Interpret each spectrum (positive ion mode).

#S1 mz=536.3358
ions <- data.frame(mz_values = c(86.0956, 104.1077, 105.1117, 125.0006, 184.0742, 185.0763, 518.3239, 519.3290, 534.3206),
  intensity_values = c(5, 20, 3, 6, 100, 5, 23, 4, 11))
C26H51NO8P+; most likely C26H50NO8P as [M+H]+. No structure assigned. Confidence 0.79. Eluted at 316 s.
Peaks:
104.1077 C5H14NO+
125.0006 C2H6O4P+
184.0742 C5H15NO4P+
518.3239 C26H49NO7P+ (loss of H2O)

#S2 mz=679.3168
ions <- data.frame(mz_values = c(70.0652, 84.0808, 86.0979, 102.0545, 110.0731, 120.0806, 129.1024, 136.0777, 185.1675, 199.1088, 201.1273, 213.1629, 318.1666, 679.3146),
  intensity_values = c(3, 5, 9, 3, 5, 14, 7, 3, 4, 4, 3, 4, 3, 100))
Fragments with one fitting formula: 120.0806 C8H10N+, 102.0545 C4H8NO2+, 86.0979 C5H12N+, 84.0808 C5H10N+, 70.0652 C4H8N+. Often a marker: 120.0806 (phenylalanine immonium), 86.0979 (leucine or isoleucine immonium), 84.0808 (lysine or pipecolate immonium); isomers are possible. Eluted at 253 s.

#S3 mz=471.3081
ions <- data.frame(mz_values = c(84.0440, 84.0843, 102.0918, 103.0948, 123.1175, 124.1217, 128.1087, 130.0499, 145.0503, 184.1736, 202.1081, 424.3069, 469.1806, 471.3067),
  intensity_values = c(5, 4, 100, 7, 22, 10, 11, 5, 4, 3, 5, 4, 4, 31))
C24H43N2O7+; most likely C24H42N2O7 as [M+H]+. No structure assigned. Confidence 0.78. Eluted at 279 s.
Peaks:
84.0440 C4H6NO+
102.0918 C5H12NO+
123.1175 C9H15+
128.1087 C7H14NO+
130.0499 C5H8NO3+
202.1081 C9H16NO4+
471.3067 precursor

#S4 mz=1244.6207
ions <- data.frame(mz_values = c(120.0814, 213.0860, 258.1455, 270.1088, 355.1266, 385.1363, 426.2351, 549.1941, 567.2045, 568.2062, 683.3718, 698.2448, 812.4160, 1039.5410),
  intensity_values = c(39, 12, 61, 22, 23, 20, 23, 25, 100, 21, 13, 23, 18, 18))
Fragments with one fitting formula: 120.0814 C8H10N+. Often a marker: 120.0814 (phenylalanine immonium); isomers are possible. Eluted at 301 s.

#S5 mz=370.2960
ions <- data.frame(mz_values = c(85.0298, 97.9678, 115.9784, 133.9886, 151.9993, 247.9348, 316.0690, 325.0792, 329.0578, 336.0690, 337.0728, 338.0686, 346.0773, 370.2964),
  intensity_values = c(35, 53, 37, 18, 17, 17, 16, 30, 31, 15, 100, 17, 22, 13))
The ion is C21H40NO4+. Some main peaks are unassigned, so the spectrum may be mixed. Eluted at 352 s.

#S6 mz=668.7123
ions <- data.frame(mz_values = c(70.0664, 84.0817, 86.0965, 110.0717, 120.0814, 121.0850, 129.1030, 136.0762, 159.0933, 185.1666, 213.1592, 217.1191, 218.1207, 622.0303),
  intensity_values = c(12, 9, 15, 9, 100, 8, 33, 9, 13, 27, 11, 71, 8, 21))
Fragments with one fitting formula: 120.0814 C8H10N+, 86.0965 C5H12N+, 84.0817 C5H10N+, 70.0664 C4H8N+. Often a marker: 120.0814 (phenylalanine immonium); isomers are possible. Eluted at 246 s.

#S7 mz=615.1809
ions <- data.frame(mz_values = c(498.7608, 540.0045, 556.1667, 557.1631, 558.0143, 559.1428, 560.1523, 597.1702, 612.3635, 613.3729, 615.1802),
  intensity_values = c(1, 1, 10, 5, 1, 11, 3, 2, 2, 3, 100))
Precursor loses H2O to 597.1702. Tentative formulas, best first: C27H30F3N2O11+ (65% of fragment height). If right, neutral C27H29F3N2O11, [M+H]+. Assuming C27H30F3N2O11+: fragments: 597.1702 C27H28F3N2O10+, 559.1428 C25H26F3O11+, 556.1667 C25H28F2NO11+. Eluted at 310 s.

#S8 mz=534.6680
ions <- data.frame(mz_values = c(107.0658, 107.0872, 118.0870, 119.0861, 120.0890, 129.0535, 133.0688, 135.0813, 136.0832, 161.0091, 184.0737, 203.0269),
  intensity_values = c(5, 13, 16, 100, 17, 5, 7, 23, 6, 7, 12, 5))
Fragments with one fitting formula: 119.0861 C9H11+, 118.0870 C5H12NO2+. Eluted at 349 s.

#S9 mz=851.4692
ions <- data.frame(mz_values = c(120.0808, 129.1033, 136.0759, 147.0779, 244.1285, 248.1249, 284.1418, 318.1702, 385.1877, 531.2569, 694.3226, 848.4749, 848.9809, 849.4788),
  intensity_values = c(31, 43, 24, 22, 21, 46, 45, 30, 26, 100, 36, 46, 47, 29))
Fragments with one fitting formula: 129.1033 C6H13N2O+, 120.0808 C8H10N+. Often a marker: 120.0808 (phenylalanine immonium); isomers are possible. Eluted at 249 s.

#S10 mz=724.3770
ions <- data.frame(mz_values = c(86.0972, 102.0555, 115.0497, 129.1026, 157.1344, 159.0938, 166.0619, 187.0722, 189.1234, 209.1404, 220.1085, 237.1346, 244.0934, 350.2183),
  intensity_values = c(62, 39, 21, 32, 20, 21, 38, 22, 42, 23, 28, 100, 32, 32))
Fragments with one fitting formula: 115.0497 C4H7N2O2+, 102.0555 C4H8NO2+, 86.0972 C5H12N+. Often a marker: 86.0972 (leucine or isoleucine immonium); isomers are possible. Eluted at 225 s.

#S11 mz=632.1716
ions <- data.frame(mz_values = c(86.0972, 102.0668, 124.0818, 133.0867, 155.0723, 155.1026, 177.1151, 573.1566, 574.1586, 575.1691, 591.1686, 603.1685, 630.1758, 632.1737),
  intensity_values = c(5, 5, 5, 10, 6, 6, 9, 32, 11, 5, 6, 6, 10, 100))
Fragments with one fitting formula: 86.0972 C5H12N+. Eluted at 301 s.

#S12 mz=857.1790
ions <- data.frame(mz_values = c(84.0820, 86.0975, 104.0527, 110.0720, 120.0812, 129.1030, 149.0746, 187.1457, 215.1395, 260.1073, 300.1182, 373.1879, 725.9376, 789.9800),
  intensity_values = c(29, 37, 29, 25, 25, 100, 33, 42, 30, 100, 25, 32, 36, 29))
Fragments with one fitting formula: 120.0812 C8H10N+, 86.0975 C5H12N+, 84.0820 C5H10N+. Often a marker: 120.0812 (phenylalanine immonium), 86.0975 (leucine or isoleucine immonium), 84.0820 (lysine or pipecolate immonium); isomers are possible. Eluted at 237 s.

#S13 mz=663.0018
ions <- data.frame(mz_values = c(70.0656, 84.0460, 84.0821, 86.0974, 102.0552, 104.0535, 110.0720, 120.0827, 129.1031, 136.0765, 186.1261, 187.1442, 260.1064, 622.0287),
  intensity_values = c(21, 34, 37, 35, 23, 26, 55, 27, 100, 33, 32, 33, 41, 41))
Fragments with one fitting formula: 102.0552 C4H8NO2+, 86.0974 C5H12N+, 84.0821 C5H10N+, 70.0656 C4H8N+. Often a marker: 86.0974 (leucine or isoleucine immonium), 84.0821 (lysine or pipecolate immonium), 70.0656 (proline immonium); isomers are possible. Eluted at 237 s.

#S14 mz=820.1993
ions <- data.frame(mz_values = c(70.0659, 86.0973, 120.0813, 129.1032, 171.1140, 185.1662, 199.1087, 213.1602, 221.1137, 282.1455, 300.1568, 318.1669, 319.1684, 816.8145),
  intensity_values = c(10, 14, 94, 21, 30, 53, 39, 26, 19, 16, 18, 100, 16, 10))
Fragments with one fitting formula: 129.1032 C6H13N2O+, 120.0813 C8H10N+, 86.0973 C5H12N+, 70.0659 C4H8N+. Often a marker: 120.0813 (phenylalanine immonium); isomers are possible. Eluted at 243 s.

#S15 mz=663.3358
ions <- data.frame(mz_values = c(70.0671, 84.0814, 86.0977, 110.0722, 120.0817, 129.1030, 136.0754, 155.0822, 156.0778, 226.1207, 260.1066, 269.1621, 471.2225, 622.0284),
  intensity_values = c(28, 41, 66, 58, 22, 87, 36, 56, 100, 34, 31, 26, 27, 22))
Fragments with one fitting formula: 120.0817 C8H10N+, 86.0977 C5H12N+, 84.0814 C5H10N+. Often a marker: 120.0817 (phenylalanine immonium), 86.0977 (leucine or isoleucine immonium), 84.0814 (lysine or pipecolate immonium); isomers are possible. Eluted at 235 s.

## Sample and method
Organism: Mus musculus
Instrument: impact
Preparation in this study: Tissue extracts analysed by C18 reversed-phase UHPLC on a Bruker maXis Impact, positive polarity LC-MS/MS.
Method: C18 RP-UHPLC positive maXis Impact
Treatment: Trichomonas colonization
Material: vagina
